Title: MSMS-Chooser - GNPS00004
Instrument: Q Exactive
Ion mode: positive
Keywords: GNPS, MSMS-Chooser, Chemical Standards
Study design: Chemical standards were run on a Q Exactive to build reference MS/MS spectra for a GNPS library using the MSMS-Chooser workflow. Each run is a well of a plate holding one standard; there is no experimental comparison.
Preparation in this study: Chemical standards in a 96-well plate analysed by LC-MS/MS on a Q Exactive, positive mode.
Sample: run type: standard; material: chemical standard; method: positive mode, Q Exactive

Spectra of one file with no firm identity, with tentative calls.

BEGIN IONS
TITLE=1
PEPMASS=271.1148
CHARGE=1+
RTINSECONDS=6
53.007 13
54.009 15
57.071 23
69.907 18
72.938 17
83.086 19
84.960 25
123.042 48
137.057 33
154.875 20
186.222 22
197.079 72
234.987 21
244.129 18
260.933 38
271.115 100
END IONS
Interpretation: By mass alone: 83.086 C6H11+, 57.071 C4H9+.

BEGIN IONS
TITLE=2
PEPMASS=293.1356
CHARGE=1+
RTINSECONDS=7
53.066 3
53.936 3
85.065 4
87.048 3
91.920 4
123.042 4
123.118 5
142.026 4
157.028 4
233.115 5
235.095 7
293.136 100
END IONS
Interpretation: Best ion formula, uncertain: C14H22NaO5+.
Peaks: 85.065 C5H9O+; 123.042 C5H8NaO2+ (loss of C9H14O3); 123.118 C9H15+ (loss of C5H7NaO5); 142.026 C6H6O4+•; 233.115 C12H18NaO3+ (loss of C2H4O2); 235.095 C11H16NaO4+ (loss of C3H6O); 293.136 C14H22NaO5+ (precursor)

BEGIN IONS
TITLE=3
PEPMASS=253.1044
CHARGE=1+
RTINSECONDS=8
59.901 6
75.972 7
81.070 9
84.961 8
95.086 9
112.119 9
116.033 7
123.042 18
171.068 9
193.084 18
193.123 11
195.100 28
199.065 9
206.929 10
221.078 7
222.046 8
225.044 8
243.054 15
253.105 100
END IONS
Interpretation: Best ion formula, uncertain: C11H18NaO5+.

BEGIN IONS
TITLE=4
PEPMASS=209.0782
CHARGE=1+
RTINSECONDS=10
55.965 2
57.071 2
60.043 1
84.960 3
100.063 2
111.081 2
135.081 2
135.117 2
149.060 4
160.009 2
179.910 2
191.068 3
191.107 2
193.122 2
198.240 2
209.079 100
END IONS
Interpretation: Best ion formula, uncertain: C9H14NaO4+.

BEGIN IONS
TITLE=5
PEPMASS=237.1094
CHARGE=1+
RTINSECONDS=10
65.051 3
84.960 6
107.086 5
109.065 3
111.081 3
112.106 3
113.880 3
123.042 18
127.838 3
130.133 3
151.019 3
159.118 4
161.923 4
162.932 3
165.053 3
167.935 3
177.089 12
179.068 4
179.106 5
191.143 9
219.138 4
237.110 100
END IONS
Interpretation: Best ion formula, uncertain: C11H18NaO4+.

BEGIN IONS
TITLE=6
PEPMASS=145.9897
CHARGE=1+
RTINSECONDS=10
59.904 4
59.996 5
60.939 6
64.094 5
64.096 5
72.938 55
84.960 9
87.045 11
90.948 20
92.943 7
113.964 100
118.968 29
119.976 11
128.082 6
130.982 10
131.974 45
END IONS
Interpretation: Likely inorganic or metal-containing ion.

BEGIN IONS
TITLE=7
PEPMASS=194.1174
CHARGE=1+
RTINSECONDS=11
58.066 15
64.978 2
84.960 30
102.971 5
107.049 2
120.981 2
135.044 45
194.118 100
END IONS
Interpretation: [M]+ of C11H16NO2; best candidate, uncertain: (4-carboxyphenyl)methyl-trimethylazanium, C[N+](C)(C)Cc1ccc(C(=O)O)cc1.
Chance of each structure for C11H16NO2 [M]+: (4-carboxyphenyl)methyl-trimethylazanium, C[N+](C)(C)Cc1ccc(C(=O)O)cc1 (53%); (3-carboxyphenyl)methyl-trimethylazanium, C[N+](C)(C)Cc1cccc(C(=O)O)c1 (5%); not listed (42%)
Peaks: 58.066 C3H8N+ (loss of C8H8O2); 135.044 C8H7O2+ (loss of C3H9N); 194.118 C11H16NO2+ (precursor)

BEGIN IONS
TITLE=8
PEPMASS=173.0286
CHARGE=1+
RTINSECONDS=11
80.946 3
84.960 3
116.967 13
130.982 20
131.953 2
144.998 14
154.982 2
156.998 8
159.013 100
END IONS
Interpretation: Probably not a sample metabolite as such: magnesium adduct ion, MgC4H6N4ONa+.

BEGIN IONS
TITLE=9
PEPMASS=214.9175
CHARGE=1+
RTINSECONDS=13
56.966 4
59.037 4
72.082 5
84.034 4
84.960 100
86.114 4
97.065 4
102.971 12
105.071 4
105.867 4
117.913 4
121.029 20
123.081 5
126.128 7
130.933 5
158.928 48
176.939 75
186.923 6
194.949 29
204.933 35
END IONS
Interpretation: Likely inorganic or metal-containing ion.

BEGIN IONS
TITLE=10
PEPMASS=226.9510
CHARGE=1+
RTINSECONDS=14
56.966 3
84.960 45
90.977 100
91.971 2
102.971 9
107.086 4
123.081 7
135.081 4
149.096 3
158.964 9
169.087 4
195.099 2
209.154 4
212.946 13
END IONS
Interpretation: Likely inorganic or metal-containing ion.

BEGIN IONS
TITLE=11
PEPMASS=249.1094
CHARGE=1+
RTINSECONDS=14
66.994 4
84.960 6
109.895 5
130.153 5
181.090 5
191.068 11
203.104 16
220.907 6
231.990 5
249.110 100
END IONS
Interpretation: Best ion formula, uncertain: C12H18NaO4+.

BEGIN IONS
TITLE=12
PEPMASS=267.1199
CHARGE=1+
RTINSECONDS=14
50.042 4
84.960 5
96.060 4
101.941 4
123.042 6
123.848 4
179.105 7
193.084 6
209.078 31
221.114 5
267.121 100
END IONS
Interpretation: C12H20NaO5+; most likely C12H20O5 as [M+Na]+. No structure assigned.
Peaks: 123.042 C5H8NaO2+ (loss of C7H12O3); 179.105 C9H16NaO2+ (loss of C3H4O3); 193.084 C9H14NaO3+ (loss of C3H6O2); 209.078 C9H14NaO4+ (loss of C3H6O); 267.121 C12H20NaO5+ (precursor)

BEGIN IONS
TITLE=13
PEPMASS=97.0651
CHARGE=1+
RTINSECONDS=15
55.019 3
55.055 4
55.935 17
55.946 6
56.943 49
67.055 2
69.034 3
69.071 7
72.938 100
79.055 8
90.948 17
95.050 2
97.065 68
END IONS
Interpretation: Best ion formula, uncertain: C6H9O+. This spectrum alone may not be enough to confirm it. Much of the strong signal is not assigned to this ion.
